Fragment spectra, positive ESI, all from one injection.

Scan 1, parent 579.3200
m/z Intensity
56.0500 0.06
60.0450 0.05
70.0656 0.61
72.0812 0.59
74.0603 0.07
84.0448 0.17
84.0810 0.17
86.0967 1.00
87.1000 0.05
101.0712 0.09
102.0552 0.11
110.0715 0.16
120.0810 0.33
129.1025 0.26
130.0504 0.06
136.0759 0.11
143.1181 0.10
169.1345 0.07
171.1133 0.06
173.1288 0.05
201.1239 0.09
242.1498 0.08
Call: Low-mass fragments fit 171.1133 C8H15N2O2+, 169.1345 C9H17N2O+, 143.1181 C7H15N2O+, 136.0759 C8H10NO+, 130.0504 C5H8NO3+, 120.0810 C8H10N+, 110.0715 C5H8N3+, 102.0552 C4H8NO2+, 101.0712 C4H9N2O+, 86.0967 C5H12N+, 84.0810 C5H10N+, 84.0448 C4H6NO+, 74.0603 C3H8NO+, 72.0812 C4H10N+, 70.0656 C4H8N+, 60.0450 C2H6NO+, 56.0500 C3H6N+. Possible markers: 120.0810 (phenylalanine immonium), 110.0715 (histidine immonium), 86.0967 (leucine or isoleucine immonium). No formula scored well. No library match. It comes off at 179 s.

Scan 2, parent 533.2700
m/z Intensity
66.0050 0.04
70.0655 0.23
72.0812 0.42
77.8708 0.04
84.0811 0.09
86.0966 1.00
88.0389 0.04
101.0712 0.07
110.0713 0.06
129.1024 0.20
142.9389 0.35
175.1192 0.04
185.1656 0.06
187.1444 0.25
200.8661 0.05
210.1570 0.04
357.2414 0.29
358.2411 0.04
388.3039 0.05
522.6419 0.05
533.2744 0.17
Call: Low-mass fragments fit 110.0713 C5H8N3+, 101.0712 C4H9N2O+, 86.0966 C5H12N+, 84.0811 C5H10N+, 72.0812 C4H10N+, 70.0655 C4H8N+. Possible markers: 86.0966 (leucine or isoleucine immonium), 70.0655 (proline immonium). No formula scored well. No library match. It comes off at 259 s.

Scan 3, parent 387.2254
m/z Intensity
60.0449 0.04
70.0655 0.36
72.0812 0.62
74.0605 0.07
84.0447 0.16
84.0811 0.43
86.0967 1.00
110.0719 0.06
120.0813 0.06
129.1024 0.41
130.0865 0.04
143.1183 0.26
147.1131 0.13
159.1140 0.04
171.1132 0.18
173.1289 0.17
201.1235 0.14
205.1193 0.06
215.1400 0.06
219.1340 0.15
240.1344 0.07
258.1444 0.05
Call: Low-mass fragments fit 173.1289 C8H17N2O2+, 171.1132 C8H15N2O2+, 147.1131 C6H15N2O2+, 143.1183 C7H15N2O+, 120.0813 C8H10N+, 86.0967 C5H12N+, 84.0811 C5H10N+, 84.0447 C4H6NO+, 74.0605 C3H8NO+, 72.0812 C4H10N+, 70.0655 C4H8N+. Possible markers: 86.0967 (leucine or isoleucine immonium), 84.0811 (lysine or pipecolate immonium), 84.0447 (glutamate or glutamine fragment). No formula scored well. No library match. It comes off at 100 s.

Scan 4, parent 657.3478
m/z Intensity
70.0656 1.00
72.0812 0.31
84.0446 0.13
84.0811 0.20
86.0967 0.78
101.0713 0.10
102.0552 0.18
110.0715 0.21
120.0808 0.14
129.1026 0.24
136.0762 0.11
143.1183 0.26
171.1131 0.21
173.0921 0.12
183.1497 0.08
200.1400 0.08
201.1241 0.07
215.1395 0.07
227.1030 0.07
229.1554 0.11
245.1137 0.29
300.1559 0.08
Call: Tentative composition C29H49N6O11+. Estimated probability 0.58. It comes off at 181 s.
Annotated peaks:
70.0656 C4H8N+
72.0812 C4H10N+
84.0446 C4H6NO+
84.0811 C5H10N+
86.0967 C5H12N+
101.0713 C4H9N2O+
102.0552 C4H8NO2+
110.0715 C5H8N3+
120.0808 C8H10N+
136.0762 C8H10NO+
143.1183 C7H15N2O+
171.1131 C8H15N2O2+
173.0921 C7H13N2O3+
183.1497 C10H19N2O+
200.1400 C9H18N3O2+
201.1241 C9H17N2O3+
215.1395 C10H19N2O3+
227.1030 C10H15N2O4+
229.1554 C11H21N2O3+
245.1137 C10H17N2O5+
300.1559 C13H22N3O5+

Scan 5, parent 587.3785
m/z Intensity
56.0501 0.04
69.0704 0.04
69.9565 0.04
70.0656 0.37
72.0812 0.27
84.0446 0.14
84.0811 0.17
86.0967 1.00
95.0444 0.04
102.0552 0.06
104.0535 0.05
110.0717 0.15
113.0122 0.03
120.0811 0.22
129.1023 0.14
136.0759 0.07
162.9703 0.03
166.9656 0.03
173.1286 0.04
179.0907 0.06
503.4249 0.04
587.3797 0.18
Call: Tentative composition C32H51N4O6+. This ion alone may not settle the call. Estimated probability 0.68. It comes off at 242 s.
Annotated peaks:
56.0501 C3H6N+
69.0704 C5H9+
70.0656 C4H8N+
72.0812 C4H10N+
84.0446 C4H6NO+
84.0811 C5H10N+
86.0967 C5H12N+
102.0552 C4H8NO2+
110.0717 C5H8N3+
120.0811 C8H10N+
136.0759 C8H10NO+
173.1286 C8H17N2O2+
587.3797 precursor

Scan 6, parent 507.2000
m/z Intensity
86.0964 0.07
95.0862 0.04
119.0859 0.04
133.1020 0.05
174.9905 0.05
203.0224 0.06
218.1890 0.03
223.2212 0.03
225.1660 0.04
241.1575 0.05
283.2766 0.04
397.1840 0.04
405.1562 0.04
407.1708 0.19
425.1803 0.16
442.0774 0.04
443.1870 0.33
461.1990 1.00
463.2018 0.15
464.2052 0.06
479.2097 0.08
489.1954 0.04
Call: Low-mass fragments fit 133.1020 C10H13+, 86.0964 C5H12N+. No formula scored well. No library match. It comes off at 293 s.

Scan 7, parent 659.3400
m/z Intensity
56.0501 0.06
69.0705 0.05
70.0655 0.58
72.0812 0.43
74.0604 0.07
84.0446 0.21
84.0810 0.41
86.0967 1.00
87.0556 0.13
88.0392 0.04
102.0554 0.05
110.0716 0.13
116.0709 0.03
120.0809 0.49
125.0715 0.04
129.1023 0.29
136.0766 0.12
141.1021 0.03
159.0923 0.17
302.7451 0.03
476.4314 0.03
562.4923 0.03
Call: Likely formula C32H46N6O9 ([M+H]+, ion C32H47N6O9+). Estimated probability 0.87. It comes off at 241 s.
Annotated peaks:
56.0501 C3H6N+
69.0705 C5H9+
70.0655 C4H8N+
72.0812 C4H10N+
74.0604 C3H8NO+
84.0446 C4H6NO+
84.0810 C5H10N+
86.0967 C5H12N+
87.0556 C3H7N2O+
102.0554 C4H8NO2+
110.0716 C5H8N3+
120.0809 C8H10N+
136.0766 C8H10NO+
159.0923 C10H11N2+

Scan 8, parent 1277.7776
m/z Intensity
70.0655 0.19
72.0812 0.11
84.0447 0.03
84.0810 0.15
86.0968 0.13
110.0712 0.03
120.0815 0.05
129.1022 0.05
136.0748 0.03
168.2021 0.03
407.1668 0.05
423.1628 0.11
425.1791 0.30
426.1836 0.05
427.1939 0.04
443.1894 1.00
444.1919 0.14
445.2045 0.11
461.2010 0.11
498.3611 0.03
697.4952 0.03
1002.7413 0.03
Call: Low-mass fragments fit 86.0968 C5H12N+, 84.0810 C5H10N+, 72.0812 C4H10N+, 70.0655 C4H8N+. Possible markers: 84.0810 (lysine or pipecolate immonium), 70.0655 (proline immonium). No formula scored well. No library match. It comes off at 278 s.

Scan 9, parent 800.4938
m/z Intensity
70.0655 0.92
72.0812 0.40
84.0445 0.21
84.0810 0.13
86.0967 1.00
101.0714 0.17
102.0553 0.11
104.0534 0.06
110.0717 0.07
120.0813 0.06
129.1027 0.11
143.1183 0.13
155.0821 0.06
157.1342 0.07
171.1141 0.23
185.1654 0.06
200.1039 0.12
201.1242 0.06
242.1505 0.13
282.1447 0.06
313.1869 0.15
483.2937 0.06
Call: Low-mass fragments fit 157.1342 C8H17N2O+, 155.0821 C7H11N2O2+, 143.1183 C7H15N2O+, 120.0813 C8H10N+, 110.0717 C5H8N3+, 102.0553 C4H8NO2+, 101.0714 C4H9N2O+, 86.0967 C5H12N+, 84.0810 C5H10N+, 84.0445 C4H6NO+, 72.0812 C4H10N+, 70.0655 C4H8N+. Possible markers: 86.0967 (leucine or isoleucine immonium), 84.0445 (glutamate or glutamine fragment), 70.0655 (proline immonium). No formula scored well. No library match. It comes off at 188 s.

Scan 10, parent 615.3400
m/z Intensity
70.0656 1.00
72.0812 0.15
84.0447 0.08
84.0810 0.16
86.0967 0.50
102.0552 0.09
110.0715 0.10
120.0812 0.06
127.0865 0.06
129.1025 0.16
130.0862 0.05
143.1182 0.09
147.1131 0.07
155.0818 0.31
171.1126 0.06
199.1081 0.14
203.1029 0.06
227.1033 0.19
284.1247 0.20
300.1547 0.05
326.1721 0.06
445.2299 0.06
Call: Low-mass fragments fit 155.0818 C7H11N2O2+, 147.1131 C6H15N2O2+, 143.1182 C7H15N2O+, 120.0812 C8H10N+, 110.0715 C5H8N3+, 102.0552 C4H8NO2+, 86.0967 C5H12N+, 84.0810 C5H10N+, 84.0447 C4H6NO+, 72.0812 C4H10N+, 70.0656 C4H8N+. Possible markers: 86.0967 (leucine or isoleucine immonium), 84.0810 (lysine or pipecolate immonium), 70.0656 (proline immonium). No formula scored well. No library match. It comes off at 160 s.

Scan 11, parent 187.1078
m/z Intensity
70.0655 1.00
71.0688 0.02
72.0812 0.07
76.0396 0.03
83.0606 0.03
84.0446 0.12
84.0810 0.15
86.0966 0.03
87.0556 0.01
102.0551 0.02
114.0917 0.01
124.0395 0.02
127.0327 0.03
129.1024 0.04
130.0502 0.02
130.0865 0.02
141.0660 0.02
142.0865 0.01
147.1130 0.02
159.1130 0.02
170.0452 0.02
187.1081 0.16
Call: Likely formula C8H14N2O3 ([M+H]+, ion C8H15N2O3+). Estimated probability 0.85. It comes off at 17 s.
Structure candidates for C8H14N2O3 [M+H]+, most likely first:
H-pro-ala-oh, CC(NC(=O)C1CCCN1)C(=O)O (0.38)
something else (0.62)
Annotated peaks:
70.0655 C4H8N+
72.0812 C4H10N+
84.0446 C4H6NO+
84.0810 C5H10N+
187.1081 precursor

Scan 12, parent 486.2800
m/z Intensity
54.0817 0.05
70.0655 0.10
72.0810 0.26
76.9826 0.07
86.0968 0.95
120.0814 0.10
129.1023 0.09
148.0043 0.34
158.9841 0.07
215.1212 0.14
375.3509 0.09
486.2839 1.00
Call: Low-mass fragments fit 120.0814 C8H10N+, 86.0968 C5H12N+, 72.0810 C4H10N+, 70.0655 C4H8N+. Possible markers: 86.0968 (leucine or isoleucine immonium). No formula scored well. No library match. It comes off at 250 s.

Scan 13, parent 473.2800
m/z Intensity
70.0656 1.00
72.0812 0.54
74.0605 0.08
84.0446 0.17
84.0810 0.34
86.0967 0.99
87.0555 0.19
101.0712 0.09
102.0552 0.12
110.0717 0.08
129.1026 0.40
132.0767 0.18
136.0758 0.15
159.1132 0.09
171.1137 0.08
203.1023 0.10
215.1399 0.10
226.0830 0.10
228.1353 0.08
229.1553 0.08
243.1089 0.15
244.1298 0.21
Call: Tentative composition C21H38N5O7+. The selected precursor is its M+1 isotope peak. Estimated probability 0.63. It comes off at 123 s.

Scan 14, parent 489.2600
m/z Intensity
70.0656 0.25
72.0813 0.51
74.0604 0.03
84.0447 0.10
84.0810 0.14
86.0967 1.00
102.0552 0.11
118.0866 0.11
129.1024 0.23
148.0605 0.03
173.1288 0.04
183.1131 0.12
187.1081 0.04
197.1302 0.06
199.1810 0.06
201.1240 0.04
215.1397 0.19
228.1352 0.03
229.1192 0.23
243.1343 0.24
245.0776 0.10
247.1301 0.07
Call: Candidate ion formulas, none certain: C26H37N2O7+ (score 0.61, explains 97%). Assuming C26H37N2O7+: assigned ions: 247.1301 C10H19N2O5+, 245.0776 C9H13N2O6+, 243.1343 C11H19N2O4+, 229.1192 C10H17N2O4+, 215.1397 C10H19N2O3+, 199.1810 C11H23N2O+, 183.1131 C9H15N2O2+, 118.0866 C5H12NO2+, 102.0552 C4H8NO2+, 86.0967 C5H12N+, 84.0810 C5H10N+, 84.0447 C4H6NO+, 72.0813 C4H10N+, 70.0656 C4H8N+. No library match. It comes off at 115 s.

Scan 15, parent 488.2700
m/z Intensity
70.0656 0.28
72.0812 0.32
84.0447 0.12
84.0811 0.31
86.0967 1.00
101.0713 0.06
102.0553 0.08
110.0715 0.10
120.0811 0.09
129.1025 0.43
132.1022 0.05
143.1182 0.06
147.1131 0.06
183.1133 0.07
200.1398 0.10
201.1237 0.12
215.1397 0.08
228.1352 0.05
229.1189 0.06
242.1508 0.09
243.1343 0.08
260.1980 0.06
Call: Tentative composition C21H38N5O8+. Estimated probability 0.68. It comes off at 146 s.
Annotated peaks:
70.0656 C4H8N+
72.0812 C4H10N+
84.0447 C4H6NO+
84.0811 C5H10N+
86.0967 C5H12N+
101.0713 C4H9N2O+
102.0553 C4H8NO2+
110.0715 C5H8N3+
120.0811 C8H10N+
132.1022 C6H14NO2+
143.1182 C7H15N2O+
147.1131 C6H15N2O2+
183.1133 C9H15N2O2+
200.1398 C9H18N3O2+
201.1237 C9H17N2O3+
215.1397 C10H19N2O3+
228.1352 C10H18N3O3+
229.1189 C10H17N2O4+
242.1508 C11H20N3O3+
243.1343 C11H19N2O4+
260.1980 C12H26N3O3+

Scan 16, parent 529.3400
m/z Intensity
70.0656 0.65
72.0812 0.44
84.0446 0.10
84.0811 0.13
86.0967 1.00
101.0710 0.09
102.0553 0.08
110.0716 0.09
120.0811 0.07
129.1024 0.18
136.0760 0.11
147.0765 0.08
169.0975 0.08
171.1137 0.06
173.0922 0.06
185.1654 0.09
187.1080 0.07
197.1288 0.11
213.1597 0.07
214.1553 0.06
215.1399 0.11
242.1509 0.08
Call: Low-mass fragments fit 173.0922 C7H13N2O3+, 169.0975 C8H13N2O2+, 147.0765 C5H11N2O3+, 136.0760 C8H10NO+, 120.0811 C8H10N+, 110.0716 C5H8N3+, 102.0553 C4H8NO2+, 101.0710 C4H9N2O+, 86.0967 C5H12N+, 84.0811 C5H10N+, 84.0446 C4H6NO+, 72.0812 C4H10N+, 70.0656 C4H8N+. Possible markers: 86.0967 (leucine or isoleucine immonium), 70.0656 (proline immonium). No formula scored well. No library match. It comes off at 165 s.

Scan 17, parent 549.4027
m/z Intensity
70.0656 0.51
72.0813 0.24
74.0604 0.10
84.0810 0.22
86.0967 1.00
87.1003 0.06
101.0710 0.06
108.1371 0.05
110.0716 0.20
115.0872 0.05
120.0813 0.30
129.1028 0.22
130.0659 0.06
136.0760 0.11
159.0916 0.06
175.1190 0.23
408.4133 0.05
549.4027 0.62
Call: Tentative composition C30H53N4O5+. Estimated probability 0.72. It comes off at 240 s.
Structure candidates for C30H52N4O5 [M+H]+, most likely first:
Arg-HDCA, CC(CCC(=O)NC(CCCNC(=N)N)C(=O)O)C1CCC2C3CC(O)C4CC(O)CCC4(C)C3CCC12C (in silico) (0.07)
Arg-DCA, CC(CCC(=O)NC(CCCNC(=N)N)C(=O)O)C1CCC2C3CCC4CC(O)CCC4(C)C3CC(O)C12C (0.06)
something else (0.87)
Annotated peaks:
70.0656 C4H8N+
72.0813 C4H10N+
74.0604 C3H8NO+
84.0810 C5H10N+
86.0967 C5H12N+
101.0710 C4H9N2O+
110.0716 C5H8N3+
115.0872 C5H11N2O+
120.0813 C8H10N+
130.0659 C9H8N+
136.0760 C8H10NO+
159.0916 C10H11N2+
175.1190 C6H15N4O2+
549.4027 precursor

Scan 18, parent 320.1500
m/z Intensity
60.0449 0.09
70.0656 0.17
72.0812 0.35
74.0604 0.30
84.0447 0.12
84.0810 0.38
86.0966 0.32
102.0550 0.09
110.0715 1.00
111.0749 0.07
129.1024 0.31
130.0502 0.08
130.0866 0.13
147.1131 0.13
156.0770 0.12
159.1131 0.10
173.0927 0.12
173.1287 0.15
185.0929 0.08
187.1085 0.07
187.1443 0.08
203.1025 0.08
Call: Low-mass fragments fit 173.1287 C8H17N2O2+, 173.0927 C7H13N2O3+, 159.1131 C7H15N2O2+, 156.0770 C6H10N3O2+, 147.1131 C6H15N2O2+, 130.0866 C6H12NO2+, 130.0502 C5H8NO3+, 110.0715 C5H8N3+, 102.0550 C4H8NO2+, 86.0966 C5H12N+, 84.0810 C5H10N+, 84.0447 C4H6NO+, 74.0604 C3H8NO+, 72.0812 C4H10N+, 70.0656 C4H8N+, 60.0449 C2H6NO+. Possible markers: 110.0715 (histidine immonium), 86.0966 (leucine or isoleucine immonium), 84.0810 (lysine or pipecolate immonium). No formula scored well. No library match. It comes off at 19 s.

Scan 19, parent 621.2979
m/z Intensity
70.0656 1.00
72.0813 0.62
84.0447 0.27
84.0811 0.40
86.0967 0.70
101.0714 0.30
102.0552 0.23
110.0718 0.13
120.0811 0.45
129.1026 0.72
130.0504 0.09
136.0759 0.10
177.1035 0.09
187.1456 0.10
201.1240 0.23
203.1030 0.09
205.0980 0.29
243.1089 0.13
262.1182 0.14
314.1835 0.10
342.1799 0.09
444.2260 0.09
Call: Low-mass fragments fit 136.0759 C8H10NO+, 130.0504 C5H8NO3+, 120.0811 C8H10N+, 110.0718 C5H8N3+, 102.0552 C4H8NO2+, 101.0714 C4H9N2O+, 86.0967 C5H12N+, 84.0811 C5H10N+, 84.0447 C4H6NO+, 72.0813 C4H10N+, 70.0656 C4H8N+. Possible markers: 120.0811 (phenylalanine immonium), 86.0967 (leucine or isoleucine immonium), 84.0811 (lysine or pipecolate immonium). Candidate ion formulas, none certain: C26H45N4O13+ (score 0.15, explains 94%). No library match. It comes off at 130 s.

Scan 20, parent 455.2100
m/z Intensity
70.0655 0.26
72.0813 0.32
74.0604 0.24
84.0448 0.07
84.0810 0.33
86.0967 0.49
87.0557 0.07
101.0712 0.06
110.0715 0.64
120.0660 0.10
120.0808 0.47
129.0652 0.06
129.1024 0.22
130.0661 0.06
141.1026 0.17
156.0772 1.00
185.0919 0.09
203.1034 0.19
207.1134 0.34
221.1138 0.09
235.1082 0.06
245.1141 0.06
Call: Low-mass fragments fit 156.0772 C6H10N3O2+, 141.1026 C7H13N2O+, 130.0661 C9H8N+, 120.0808 C8H10N+, 120.0660 C4H10NO3+, 110.0715 C5H8N3+, 101.0712 C4H9N2O+, 87.0557 C3H7N2O+, 86.0967 C5H12N+, 84.0810 C5H10N+, 84.0448 C4H6NO+, 74.0604 C3H8NO+, 72.0813 C4H10N+, 70.0655 C4H8N+. Possible markers: 120.0808 (phenylalanine immonium), 110.0715 (histidine immonium), 86.0967 (leucine or isoleucine immonium). Candidate ion formulas, none certain: C15H31N6O10+ (score 0.43, explains 100%). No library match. It comes off at 74 s.

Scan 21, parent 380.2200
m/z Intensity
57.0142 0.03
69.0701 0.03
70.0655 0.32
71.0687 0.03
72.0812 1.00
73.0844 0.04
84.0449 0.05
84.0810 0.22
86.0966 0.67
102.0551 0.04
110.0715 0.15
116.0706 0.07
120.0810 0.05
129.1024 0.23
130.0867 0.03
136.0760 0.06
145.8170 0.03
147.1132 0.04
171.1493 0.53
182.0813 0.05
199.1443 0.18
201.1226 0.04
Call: [M+H]+ of C19H29N3O5; a weak lead is Val-Val-Tyr, CC(C)C(N)C(=O)NC(C(=O)NC(Cc1ccc(O)cc1)C(=O)O)C(C)C or something close to it. Estimated probability 0.56. It comes off at 106 s.
Structure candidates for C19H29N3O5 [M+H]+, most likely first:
Val-Val-Tyr, CC(C)C(N)C(=O)NC(C(=O)NC(Cc1ccc(O)cc1)C(=O)O)C(C)C (0.56)
something else (0.44)
Annotated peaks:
70.0655 C4H8N+
72.0812 C4H10N+
84.0449 C4H6NO+
84.0810 C5H10N+
86.0966 C5H12N+
110.0715 C5H8N3+
116.0706 C5H10NO2+
120.0810 C8H10N+
136.0760 C8H10NO+
171.1493 C9H19N2O+
182.0813 C9H12NO3+
199.1443 C10H19N2O2+

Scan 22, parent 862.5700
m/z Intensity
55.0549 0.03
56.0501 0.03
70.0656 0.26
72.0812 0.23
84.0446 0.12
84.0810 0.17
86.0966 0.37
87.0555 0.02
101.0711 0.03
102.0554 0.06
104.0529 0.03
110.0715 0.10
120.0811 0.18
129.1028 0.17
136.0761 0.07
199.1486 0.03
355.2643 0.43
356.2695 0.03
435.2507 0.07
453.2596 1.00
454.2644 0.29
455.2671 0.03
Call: Low-mass fragments fit 136.0761 C8H10NO+, 120.0811 C8H10N+, 110.0715 C5H8N3+, 102.0554 C4H8NO2+, 86.0966 C5H12N+, 84.0810 C5H10N+, 84.0446 C4H6NO+, 72.0812 C4H10N+, 70.0656 C4H8N+. Possible markers: 120.0811 (phenylalanine immonium), 86.0966 (leucine or isoleucine immonium), 84.0810 (lysine or pipecolate immonium). No formula scored well. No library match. It comes off at 299 s.

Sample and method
Organism or sample type: Mus musculus
Mass spectrometer: Q Exactive
Preparation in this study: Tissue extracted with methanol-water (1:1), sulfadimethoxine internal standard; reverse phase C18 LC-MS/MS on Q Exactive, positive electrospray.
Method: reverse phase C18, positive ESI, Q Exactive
Extract: methanol-water (1:1)
Project: ABX 3D Mouse Plates 1-16
